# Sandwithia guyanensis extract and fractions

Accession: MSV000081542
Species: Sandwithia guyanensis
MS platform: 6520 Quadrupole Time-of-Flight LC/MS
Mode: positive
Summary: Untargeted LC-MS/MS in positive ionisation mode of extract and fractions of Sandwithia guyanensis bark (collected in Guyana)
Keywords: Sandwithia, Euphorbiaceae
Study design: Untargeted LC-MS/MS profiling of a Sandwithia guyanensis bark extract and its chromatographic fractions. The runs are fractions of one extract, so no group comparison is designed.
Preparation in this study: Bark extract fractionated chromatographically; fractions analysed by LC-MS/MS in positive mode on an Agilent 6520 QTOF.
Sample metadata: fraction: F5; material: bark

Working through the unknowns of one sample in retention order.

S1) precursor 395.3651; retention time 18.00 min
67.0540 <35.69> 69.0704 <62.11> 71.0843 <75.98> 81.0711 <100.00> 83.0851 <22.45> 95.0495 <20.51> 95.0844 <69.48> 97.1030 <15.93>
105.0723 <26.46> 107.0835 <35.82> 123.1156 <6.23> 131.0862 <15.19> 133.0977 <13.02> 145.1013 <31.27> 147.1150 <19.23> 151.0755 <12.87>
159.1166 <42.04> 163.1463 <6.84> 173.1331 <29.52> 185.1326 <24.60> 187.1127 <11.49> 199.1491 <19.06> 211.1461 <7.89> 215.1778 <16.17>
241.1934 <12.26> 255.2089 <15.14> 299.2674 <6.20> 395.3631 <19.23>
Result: Ion formula probably C29H47+.

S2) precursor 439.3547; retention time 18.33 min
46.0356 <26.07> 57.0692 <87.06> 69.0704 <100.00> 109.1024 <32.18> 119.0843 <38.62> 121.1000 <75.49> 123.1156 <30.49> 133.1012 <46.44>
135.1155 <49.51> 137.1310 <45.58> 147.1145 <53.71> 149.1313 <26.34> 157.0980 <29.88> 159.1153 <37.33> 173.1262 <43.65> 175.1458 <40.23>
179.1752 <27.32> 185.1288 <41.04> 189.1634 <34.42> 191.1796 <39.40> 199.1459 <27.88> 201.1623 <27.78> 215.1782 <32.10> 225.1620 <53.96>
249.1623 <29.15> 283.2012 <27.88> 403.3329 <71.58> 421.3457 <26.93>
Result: The ion is C30H47O2+.

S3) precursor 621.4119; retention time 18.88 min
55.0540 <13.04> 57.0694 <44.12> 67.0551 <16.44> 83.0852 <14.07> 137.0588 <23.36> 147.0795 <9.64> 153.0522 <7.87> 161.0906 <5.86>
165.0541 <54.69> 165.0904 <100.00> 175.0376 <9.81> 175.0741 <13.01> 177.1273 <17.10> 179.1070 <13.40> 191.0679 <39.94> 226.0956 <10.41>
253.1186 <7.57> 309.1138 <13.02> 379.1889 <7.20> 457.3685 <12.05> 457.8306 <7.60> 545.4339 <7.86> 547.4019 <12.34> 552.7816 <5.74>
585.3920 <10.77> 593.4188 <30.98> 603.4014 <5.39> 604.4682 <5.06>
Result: Ion formula probably C39H57O6+. (p = 0.57).
Assigned peaks: 55.0540 C4H7+ | 57.0694 C4H9+ | 67.0551 C5H7+ | 83.0852 C6H11+ | 137.0588 C8H9O2+ | 147.0795 C10H11O+ | 165.0541 C9H9O3+ | 165.0904 C10H13O2+ | 177.1273 C12H17O+ | 179.1070 C11H15O2+ | 379.1889 C24H27O4+ | 457.3685 C30H49O3+ (C9H8O3 lost) | 585.3920 C39H53O4+ (2 H2O lost) | 593.4188 C38H57O5+ (CO lost)

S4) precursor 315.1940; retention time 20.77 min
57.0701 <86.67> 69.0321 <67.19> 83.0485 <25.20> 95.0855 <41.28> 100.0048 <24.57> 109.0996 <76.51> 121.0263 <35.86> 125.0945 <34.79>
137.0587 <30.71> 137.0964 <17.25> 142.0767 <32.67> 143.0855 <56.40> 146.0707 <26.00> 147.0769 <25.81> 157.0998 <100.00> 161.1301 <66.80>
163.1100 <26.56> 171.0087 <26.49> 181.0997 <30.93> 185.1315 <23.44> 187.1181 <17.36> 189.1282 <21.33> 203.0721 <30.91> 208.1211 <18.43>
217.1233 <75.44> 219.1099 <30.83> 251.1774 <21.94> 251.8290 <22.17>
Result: Ion formula probably C20H27O3+.

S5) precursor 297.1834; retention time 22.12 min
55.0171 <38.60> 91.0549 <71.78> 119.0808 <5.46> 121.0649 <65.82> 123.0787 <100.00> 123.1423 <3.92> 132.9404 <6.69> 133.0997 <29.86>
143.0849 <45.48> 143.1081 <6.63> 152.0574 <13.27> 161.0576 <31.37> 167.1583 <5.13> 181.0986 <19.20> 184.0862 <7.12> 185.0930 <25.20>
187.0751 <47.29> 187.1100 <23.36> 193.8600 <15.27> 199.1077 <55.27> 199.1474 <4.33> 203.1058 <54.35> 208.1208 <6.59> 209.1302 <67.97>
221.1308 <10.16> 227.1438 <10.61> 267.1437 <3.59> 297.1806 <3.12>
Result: Ion formula probably C20H25O2+.

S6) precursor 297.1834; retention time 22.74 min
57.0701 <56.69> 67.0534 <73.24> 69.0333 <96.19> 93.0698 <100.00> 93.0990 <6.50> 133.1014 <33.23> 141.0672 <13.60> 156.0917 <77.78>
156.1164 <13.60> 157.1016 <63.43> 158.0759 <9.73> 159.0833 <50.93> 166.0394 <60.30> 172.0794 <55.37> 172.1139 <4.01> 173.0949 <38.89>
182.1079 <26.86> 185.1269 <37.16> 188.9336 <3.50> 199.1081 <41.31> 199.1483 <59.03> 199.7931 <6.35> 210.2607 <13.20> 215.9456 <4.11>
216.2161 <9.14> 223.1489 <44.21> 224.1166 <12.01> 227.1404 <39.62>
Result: Ion formula probably C20H25O2+. (p = 0.81).
Assigned peaks: 57.0701 C4H9+ | 67.0534 C5H7+ | 69.0333 C4H5O+ | 93.0698 C7H9+ | 133.1014 C10H13+ (C10H12O2 lost) | 157.1016 C12H13+ (C8H12O2 lost) | 199.1483 C15H19+ (C5H6O2 lost) | 223.1489 C17H19+ (C3H6O2 lost)
